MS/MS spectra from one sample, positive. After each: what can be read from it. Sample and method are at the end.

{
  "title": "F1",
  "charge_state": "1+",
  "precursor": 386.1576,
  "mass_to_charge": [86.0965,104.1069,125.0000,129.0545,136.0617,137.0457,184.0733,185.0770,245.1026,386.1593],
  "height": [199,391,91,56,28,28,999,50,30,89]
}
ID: A weak lead: LPC 6:1;O2, C14H28NO9P, [M+H]+. RT = 21 s.
Peak formulas, by exact mass: 386.1593 precursor; 184.0733 C5H15NO4P+; 129.0545 C6H9O3+; 125.0000 C2H6O4P+; 104.1069 C5H14NO+; 86.0965 C5H12N+

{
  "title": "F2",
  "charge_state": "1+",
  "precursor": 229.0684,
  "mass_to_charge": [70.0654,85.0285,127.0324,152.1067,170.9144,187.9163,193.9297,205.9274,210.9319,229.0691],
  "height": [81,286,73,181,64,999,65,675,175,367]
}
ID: Low-mass fragments fit 85.0285 C4H5O2+, 70.0654 C4H8N+. RT = 31 s

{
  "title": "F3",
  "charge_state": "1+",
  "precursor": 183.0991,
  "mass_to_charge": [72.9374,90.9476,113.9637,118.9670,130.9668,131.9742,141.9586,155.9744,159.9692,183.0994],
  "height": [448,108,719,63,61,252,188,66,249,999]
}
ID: Reads as inorganic or metal-containing ion. RT = 50 s

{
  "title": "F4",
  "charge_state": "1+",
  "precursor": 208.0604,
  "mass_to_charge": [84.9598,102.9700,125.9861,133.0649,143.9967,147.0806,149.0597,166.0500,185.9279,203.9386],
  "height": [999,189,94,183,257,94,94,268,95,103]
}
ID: Probably not a sample metabolite as such: calcium adduct ion, CaC4H14N3O4+. RT = 156 s

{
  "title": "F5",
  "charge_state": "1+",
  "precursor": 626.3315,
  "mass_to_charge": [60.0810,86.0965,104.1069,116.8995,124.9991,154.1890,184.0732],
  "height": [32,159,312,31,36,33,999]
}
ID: Best ion formula, uncertain: C28H53NO12P+. A better scan would help confirm this. RT = 188 s.
Peak formulas, by exact mass: 184.0732 C5H15NO4P+; 104.1069 C5H14NO+; 86.0965 C5H12N+

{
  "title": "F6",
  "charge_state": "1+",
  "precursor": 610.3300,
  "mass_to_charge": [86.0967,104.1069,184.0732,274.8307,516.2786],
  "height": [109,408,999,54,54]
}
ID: Low-mass fragments fit 104.1069 C5H14NO+, 86.0967 C5H12N+. Often a marker: 104.1069 (choline); isomers are possible. Ranked ion formulas (unconfirmed): C34H48N3O5S+ 0.13. RT = 218 s

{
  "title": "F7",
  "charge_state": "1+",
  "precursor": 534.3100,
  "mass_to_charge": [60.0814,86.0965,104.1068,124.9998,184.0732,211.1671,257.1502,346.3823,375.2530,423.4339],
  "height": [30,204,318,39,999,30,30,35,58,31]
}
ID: Low-mass fragments fit 104.1068 C5H14NO+, 86.0965 C5H12N+. Often a marker: 104.1068 (choline); isomers are possible. RT = 269 s

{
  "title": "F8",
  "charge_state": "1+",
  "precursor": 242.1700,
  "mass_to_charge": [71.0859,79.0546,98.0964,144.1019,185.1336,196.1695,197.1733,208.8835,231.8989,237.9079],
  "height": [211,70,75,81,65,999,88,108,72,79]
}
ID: Low-mass fragments fit 98.0964 C6H12N+, 79.0546 C6H7+, 71.0859 C5H11+. RT = 292 s

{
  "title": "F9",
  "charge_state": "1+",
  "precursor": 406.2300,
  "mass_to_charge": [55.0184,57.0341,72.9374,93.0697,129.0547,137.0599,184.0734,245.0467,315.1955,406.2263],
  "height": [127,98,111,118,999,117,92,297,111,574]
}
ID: Low-mass fragments fit 137.0599 C8H9O2+, 129.0547 C6H9O3+, 93.0697 C7H9+, 57.0341 C3H5O+, 55.0184 C3H3O+. RT = 335 s

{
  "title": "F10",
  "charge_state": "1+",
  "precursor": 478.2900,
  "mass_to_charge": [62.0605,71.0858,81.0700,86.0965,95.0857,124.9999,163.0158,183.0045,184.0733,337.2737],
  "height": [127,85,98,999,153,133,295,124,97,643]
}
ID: Best ion formula, uncertain: C23H45NO7P+. Likely class: Glycerophospholipids. RT = 364 s.
Peak formulas, by exact mass: 337.2737 C21H37O3+; 184.0733 C5H15NO4P+; 183.0045 C4H8O6P+; 163.0158 C5H8O4P+; 124.9999 C2H6O4P+; 95.0857 C7H11+; 86.0965 C5H12N+; 81.0700 C6H9+; 71.0858 C5H11+; 62.0605 C2H8NO+

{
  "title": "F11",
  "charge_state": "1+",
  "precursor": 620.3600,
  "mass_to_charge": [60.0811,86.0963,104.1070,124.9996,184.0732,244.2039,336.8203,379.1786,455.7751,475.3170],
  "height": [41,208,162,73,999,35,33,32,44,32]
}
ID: Low-mass fragments fit 104.1070 C5H14NO+, 86.0963 C5H12N+. Often a marker: 104.1070 (choline); isomers are possible. RT = 371 s

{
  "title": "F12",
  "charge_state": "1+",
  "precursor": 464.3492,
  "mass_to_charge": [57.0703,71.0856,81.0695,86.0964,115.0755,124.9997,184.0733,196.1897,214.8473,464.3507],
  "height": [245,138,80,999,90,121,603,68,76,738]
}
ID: Best ion formula, uncertain: C24H51NO5P+. RT = 405 s.
Peak formulas, by exact mass: 464.3507 precursor; 184.0733 C5H15NO4P+; 124.9997 C2H6O4P+; 115.0755 C6H11O2+; 86.0964 C5H12N+; 81.0695 C6H9+; 71.0856 C5H11+; 57.0703 C4H9+

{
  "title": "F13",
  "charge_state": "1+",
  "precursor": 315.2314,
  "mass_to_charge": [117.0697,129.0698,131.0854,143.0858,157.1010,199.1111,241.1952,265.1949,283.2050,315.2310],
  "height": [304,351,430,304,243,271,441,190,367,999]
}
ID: Neutral losses: CH4O to 283.2050. Low-mass fragments fit 157.1010 C12H13+, 143.0858 C11H11+, 131.0854 C10H11+, 129.0698 C10H9+, 117.0697 C9H9+. RT = 411 s

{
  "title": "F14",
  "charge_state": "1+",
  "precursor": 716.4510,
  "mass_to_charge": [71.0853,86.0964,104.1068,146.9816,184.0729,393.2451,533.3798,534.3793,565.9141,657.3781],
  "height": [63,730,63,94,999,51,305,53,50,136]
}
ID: Neutral losses: C3H9N to 657.3781. Low-mass fragments fit 104.1068 C5H14NO+, 86.0964 C5H12N+, 71.0853 C5H11+. RT = 412 s

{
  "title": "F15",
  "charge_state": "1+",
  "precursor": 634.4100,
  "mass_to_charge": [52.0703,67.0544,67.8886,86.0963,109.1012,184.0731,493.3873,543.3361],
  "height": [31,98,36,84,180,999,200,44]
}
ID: Best ion formula, uncertain: C32H61NO9P+. Likely class: Glycerophospholipids. RT = 437 s.
Peak formulas, by exact mass: 493.3873 C30H53O5+; 184.0731 C5H15NO4P+; 109.1012 C8H13+; 86.0963 C5H12N+; 67.0544 C5H7+

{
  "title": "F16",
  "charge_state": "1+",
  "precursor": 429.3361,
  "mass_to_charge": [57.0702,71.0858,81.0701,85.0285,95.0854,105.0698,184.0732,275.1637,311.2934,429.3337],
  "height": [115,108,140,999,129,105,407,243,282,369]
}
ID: Low-mass fragments fit 105.0698 C8H9+, 95.0854 C7H11+, 85.0285 C4H5O2+, 81.0701 C6H9+, 71.0858 C5H11+, 57.0702 C4H9+. RT = 442 s

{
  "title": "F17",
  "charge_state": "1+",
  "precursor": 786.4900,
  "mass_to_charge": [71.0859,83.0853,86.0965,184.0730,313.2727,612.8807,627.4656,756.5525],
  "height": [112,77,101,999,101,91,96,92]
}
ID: A weak lead: PS 35:4;O, C41H72NO11P, [M+H]+. RT = 452 s.
Peak formulas, by exact mass: 313.2727 C19H37O3+; 184.0730 C5H15NO4P+; 86.0965 C5H12N+; 83.0853 C6H11+; 71.0859 C5H11+

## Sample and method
Species: Mus musculus
MS platform: Q Exactive
Sample: sex: female; method: C18 reverse phase, positive ESI, Q Exactive; extract: methanol-water (1:1)
Data set: ABX 3D Mouse Plates 17-21
MassIVE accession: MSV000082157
